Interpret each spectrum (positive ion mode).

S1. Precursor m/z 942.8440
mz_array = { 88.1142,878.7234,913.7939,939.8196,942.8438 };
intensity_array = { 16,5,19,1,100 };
Best ion formula, uncertain: C60H112NO6+. A better scan would help confirm this. tR 10.3 min.

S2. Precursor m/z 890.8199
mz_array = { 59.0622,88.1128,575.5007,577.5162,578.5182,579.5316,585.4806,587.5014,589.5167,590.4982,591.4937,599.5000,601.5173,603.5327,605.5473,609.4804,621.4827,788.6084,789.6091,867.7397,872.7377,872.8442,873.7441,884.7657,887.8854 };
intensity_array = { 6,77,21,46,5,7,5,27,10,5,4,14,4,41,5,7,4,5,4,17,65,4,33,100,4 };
Best ion formula, uncertain: C56H108NO6+. A better scan would help confirm this. tR 10.2 min.

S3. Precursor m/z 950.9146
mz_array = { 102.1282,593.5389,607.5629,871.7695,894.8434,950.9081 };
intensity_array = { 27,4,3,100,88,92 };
Ion formula C60H120NO6+; adduct and structure open. Class: Glycerolipids. A better scan would help confirm this. tR 11.0 min.
Fragment ions: 950.9081: C60H120NO6+ (precursor); 894.8434: C56H112NO6+ (C4H8 lost)

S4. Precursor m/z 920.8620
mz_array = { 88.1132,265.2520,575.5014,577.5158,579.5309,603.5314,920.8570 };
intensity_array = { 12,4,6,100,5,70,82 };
Likely formula C58H110O6 ([M+NH4]+, ion C58H114NO6+). Class: Glycerolipids. tR 10.6 min.
Fragment ions: 920.8570: C58H114NO6+ (precursor); 579.5309: C37H71O4+; 577.5158: C37H69O4+

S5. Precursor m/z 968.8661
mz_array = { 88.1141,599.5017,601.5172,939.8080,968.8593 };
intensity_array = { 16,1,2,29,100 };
Best ion formula, uncertain: C62H114NO6+. A better scan would help confirm this. tR 10.3 min.

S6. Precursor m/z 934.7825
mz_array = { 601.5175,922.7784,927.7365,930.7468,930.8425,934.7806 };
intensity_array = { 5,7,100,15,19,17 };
Best ion formula, uncertain: C60H104NO6+. Much of the strong signal is not assigned to this ion. tR 10.2 min.

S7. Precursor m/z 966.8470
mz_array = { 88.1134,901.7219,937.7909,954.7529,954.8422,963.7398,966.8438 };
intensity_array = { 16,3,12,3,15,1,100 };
Best ion formula, uncertain: C62H112NO6+. A better scan would help confirm this. tR 10.1 min.

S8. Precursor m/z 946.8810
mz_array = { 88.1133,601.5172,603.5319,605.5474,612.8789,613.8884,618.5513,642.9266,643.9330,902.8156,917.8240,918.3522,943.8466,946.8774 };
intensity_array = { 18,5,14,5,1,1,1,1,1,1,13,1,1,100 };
Best ion formula, uncertain: C60H116NO6+. tR 10.7 min.

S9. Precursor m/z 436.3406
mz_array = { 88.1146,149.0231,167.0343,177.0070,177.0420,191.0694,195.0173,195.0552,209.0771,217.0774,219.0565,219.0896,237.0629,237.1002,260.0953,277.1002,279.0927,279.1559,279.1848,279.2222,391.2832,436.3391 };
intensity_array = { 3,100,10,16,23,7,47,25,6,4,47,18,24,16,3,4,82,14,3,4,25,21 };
Ion formula C26H46NO4+; adduct and structure open. A better scan would help confirm this. Much of the strong signal is not assigned to this ion. tR 11.2 min.

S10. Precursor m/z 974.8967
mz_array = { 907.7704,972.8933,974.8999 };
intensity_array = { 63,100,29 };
Best ion formula, uncertain: C62H118NO6+. tR 10.7 min.

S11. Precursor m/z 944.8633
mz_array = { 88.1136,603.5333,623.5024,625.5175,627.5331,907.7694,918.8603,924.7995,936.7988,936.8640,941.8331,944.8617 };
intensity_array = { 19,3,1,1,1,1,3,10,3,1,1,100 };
Ion formula C60H114NO6+; adduct and structure open. tR 10.5 min.

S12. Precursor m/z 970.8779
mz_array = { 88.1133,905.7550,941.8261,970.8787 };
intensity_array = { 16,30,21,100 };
Best ion formula, uncertain: C62H116NO6+. A better scan would help confirm this. tR 10.6 min.

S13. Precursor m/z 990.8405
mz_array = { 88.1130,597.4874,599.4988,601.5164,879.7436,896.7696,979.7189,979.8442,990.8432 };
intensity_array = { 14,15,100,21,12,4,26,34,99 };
Best ion formula, uncertain: C64H112NO6+. tR 10.1 min.
Fragment ions: 990.8432: C64H112NO6+ (precursor); 896.7696: C57H102NO6+ (C7H10 lost); 879.7436: C57H99O6+; 601.5164: C39H69O4+; 599.4988: C39H67O4+; 597.4874: C39H65O4+

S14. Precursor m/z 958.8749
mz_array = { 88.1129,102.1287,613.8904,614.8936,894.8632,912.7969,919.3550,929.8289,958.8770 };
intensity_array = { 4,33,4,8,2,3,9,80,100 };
Best ion formula, uncertain: C61H116NO6+. tR 10.5 min.

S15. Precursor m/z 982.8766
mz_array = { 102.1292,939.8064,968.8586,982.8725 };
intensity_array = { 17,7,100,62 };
Best ion formula, uncertain: C63H116NO6+. tR 10.4 min.
Fragment ions: 982.8725: C63H116NO6+ (precursor); 968.8586: C62H114NO6+ (CH2 lost)

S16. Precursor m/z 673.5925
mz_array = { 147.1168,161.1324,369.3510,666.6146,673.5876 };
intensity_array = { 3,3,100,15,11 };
A weak lead: CE 18:1, C45H78O2, [M+Na]+. A better scan would help confirm this. tR 10.7 min.

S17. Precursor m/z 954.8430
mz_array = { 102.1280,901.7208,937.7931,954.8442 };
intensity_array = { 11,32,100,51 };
Best ion formula, uncertain: C61H112NO6+. A better scan would help confirm this. Much of the strong signal is not assigned to this ion. tR 10.1 min.

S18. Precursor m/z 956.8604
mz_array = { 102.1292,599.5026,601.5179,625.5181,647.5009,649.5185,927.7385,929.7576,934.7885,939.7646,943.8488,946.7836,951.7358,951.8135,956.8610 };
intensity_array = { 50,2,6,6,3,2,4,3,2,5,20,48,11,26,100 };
Best ion formula, uncertain: C61H114NO6+. tR 10.2 min.

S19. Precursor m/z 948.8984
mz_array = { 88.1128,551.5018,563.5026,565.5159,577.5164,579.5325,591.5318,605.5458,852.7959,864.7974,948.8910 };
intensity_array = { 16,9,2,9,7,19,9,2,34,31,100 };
Best ion formula, uncertain: C60H118NO6+. tR 10.9 min.
Fragment ions: 948.8910: C60H118NO6+ (precursor); 864.7974: C54H106NO6+ (C6H12 lost); 852.7959: C53H106NO6+ (C7H12 lost); 605.5458: C39H73O4+; 591.5318: C38H71O4+; 579.5325: C37H71O4+; 577.5164: C37H69O4+; 565.5159: C36H69O4+; 563.5026: C36H67O4+; 551.5018: C35H67O4+

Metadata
Sample origin: Homo sapiens
Material: plasma
Dataset: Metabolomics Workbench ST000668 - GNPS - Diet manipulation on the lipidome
